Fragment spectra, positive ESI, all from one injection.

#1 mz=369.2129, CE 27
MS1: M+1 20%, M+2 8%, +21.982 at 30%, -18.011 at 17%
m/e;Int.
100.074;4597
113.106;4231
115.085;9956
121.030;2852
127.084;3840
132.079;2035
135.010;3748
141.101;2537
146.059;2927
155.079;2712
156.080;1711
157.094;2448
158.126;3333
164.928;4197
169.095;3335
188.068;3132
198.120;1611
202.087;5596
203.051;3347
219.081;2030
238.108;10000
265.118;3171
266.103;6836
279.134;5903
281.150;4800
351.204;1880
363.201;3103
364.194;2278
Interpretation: Low-mass fragments fit 156.080 C11H10N+, 132.079 C9H10N+, 115.085 C5H11N2O+, 113.106 C6H13N2+. Elutes at 7.2 min.

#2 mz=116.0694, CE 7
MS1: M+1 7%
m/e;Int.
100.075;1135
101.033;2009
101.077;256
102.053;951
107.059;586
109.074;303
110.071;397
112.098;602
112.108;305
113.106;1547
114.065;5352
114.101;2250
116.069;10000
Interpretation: Composition C5H10NO2+; not identified further. Possibly formed in the source. Much of the strong signal is not assigned to this ion. Elutes at 7.2 min.

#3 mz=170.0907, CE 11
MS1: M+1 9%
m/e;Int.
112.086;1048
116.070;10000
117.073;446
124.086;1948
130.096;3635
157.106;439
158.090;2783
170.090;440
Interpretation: Ion C7H12N3O2+, likely [M+H]+ of C7H11N3O2; structure open. This scan alone may not settle the call. Estimated probability 0.90. Elutes at 7.1 min.
Fragment ions: 170.090 C7H12N3O2+ (precursor) | 124.086 C6H10N3+ (CH2O2 lost) | 116.070 C5H10NO2+ (C2H2N2 lost) | 112.086 C5H10N3+ (C2H2O2 lost)
Ranked candidates: 1-Methyl-L-histidine, Cn1cnc(CC(N)C(=O)O)c1 as [M+H]+ (7%) | 3-methylhistidine, C[n+]1c[nH]cc1CC(N)C(=O)O as [M+H]+ (4%) | other (89%)

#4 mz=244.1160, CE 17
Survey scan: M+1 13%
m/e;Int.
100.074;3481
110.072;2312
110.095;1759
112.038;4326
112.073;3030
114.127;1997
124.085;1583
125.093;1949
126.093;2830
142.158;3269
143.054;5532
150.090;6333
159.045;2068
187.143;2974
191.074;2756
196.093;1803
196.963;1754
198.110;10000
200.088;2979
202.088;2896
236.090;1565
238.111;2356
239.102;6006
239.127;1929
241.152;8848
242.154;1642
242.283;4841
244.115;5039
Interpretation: Composition C11H18NO5+; not identified further. This ion alone may not settle the call. Much of the strong signal is not assigned to this ion. Elutes at 7.3 min.

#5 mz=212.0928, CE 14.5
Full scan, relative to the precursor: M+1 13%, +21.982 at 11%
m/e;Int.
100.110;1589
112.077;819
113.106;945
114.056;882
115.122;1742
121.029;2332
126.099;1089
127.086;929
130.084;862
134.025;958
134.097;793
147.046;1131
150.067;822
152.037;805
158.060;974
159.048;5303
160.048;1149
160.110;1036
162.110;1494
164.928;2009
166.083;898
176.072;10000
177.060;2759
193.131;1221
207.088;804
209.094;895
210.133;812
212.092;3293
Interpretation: Mass differences fit 2 H2O to 176.072, C3H9NO2 to 121.029. Low-mass fragments fit 100.110 C6H14N+. Elutes at 7.2 min.

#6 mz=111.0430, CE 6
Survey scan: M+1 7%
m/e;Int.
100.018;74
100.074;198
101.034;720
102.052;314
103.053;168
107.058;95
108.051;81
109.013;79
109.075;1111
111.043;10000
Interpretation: Best ion formula, uncertain: C6H7O2+. Possibly formed in the source. Elutes at 7.1 min.

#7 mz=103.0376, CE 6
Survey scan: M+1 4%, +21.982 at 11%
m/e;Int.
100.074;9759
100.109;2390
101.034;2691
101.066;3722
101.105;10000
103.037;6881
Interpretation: Best ion formula, uncertain: C4H7O3+. Possibly formed in the source. Elutes at 7.1 min.

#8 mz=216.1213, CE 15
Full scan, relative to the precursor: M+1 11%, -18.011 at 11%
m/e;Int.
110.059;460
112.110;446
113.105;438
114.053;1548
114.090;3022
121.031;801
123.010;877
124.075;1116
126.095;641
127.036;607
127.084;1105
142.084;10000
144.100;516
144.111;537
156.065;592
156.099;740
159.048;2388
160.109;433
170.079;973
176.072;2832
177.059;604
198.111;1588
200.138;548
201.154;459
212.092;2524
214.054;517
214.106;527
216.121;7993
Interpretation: Best ion formula, uncertain: C10H18NO4+. Estimated probability 0.87. Elutes at 7.3 min.
Fragment ions: 216.121 C10H18NO4+ (precursor) | 198.111 C10H16NO3+ (H2O lost) | 170.079 C8H12NO3+ (C2H6O lost) | 156.065 C7H10NO3+ (C3H8O lost) | 144.100 C7H14NO2+ (C3H4O2 lost) | 142.084 C7H12NO2+ (C3H6O2 lost) | 124.075 C7H10NO+ (C3H8O3 lost) | 114.090 C6H12NO+ | 114.053 C5H8NO2+ | 110.059 C6H8NO+

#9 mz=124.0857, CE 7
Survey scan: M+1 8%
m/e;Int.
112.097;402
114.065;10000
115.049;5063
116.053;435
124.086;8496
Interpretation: Composition C6H10N3+; not identified further. Possibly formed in the source. Much of the strong signal is not assigned to this ion. Elutes at 7.1 min.

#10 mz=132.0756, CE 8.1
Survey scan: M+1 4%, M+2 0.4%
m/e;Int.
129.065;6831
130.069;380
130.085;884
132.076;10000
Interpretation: Composition C4H10N3O2+; not identified further. This scan alone may not settle the call. Elutes at 7.2 min.

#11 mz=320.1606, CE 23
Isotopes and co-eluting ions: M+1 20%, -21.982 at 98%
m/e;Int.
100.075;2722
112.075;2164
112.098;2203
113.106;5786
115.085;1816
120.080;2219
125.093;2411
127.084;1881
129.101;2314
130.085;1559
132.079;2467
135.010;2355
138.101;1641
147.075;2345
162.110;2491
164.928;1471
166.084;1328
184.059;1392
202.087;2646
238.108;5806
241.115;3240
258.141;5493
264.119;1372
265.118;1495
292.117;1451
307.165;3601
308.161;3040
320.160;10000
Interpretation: Low-mass fragments fit 147.075 C5H11N2O3+, 138.101 C7H12N3+, 132.079 C9H10N+, 120.080 C8H10N+, 115.085 C5H11N2O+, 113.106 C6H13N2+, 112.075 C6H10NO+. Elutes at 7.2 min.

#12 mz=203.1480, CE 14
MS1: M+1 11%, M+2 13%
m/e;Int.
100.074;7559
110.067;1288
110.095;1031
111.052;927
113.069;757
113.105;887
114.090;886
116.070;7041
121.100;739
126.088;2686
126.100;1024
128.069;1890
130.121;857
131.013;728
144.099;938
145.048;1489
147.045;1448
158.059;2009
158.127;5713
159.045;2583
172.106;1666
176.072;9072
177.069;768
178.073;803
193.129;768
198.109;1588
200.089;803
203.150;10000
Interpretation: Mass differences fit CH5N to 172.106, CH3NO to 158.127. Low-mass fragments fit 158.127 C7H16N3O+, 116.070 C5H10NO2+, 113.069 C5H9N2O+. Elutes at 7.2 min.

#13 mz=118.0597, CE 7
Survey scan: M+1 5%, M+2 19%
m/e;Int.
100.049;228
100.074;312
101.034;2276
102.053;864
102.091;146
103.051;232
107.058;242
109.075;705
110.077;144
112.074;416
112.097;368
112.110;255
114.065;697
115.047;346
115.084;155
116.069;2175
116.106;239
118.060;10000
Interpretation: Mass differences fit NH3 to 101.034, H2O to 100.049. Low-mass fragments fit 100.049 C3H6N3O+. Elutes at 7.2 min.

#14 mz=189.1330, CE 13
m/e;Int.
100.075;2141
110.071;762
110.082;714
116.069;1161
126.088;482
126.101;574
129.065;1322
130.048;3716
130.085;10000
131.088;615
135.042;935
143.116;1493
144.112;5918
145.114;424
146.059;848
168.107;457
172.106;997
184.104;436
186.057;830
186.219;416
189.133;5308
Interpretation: Ion C7H17N4O2+, likely [M+H]+ of C7H16N4O2; structure open. Estimated probability 0.79. The spectrum may be mixed. Elutes at 7.3 min.
Fragment ions: 189.133 C7H17N4O2+ (precursor) | 172.106 C7H14N3O2+ (NH3 lost) | 144.112 C6H14N3O+ (CH3NO lost) | 130.085 C6H12NO2+ (CH5N3 lost) | 129.065 C5H9N2O2+ (C2H8N2 lost) | 126.101 C6H12N3+ (CH5NO2 lost) | 116.069 C5H10NO2+ (C2H7N3 lost) | 110.071 C5H8N3+ (C2H9NO2 lost) | 100.075 C5H10NO+ (C2H7N3O lost)

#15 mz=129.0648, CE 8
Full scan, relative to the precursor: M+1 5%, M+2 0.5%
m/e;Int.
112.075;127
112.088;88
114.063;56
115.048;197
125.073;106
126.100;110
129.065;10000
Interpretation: Best ion formula, uncertain: C5H9N2O2+. Elutes at 7.2 min.

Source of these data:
Source: Homo sapiens
MS platform: Agilent 6550 QTOF
Sample metadata: material: follicular fluid; clinical group: unexplained infertility; method: HILIC positive mode; fertility status: UI; sample source: Follicular fluid
Data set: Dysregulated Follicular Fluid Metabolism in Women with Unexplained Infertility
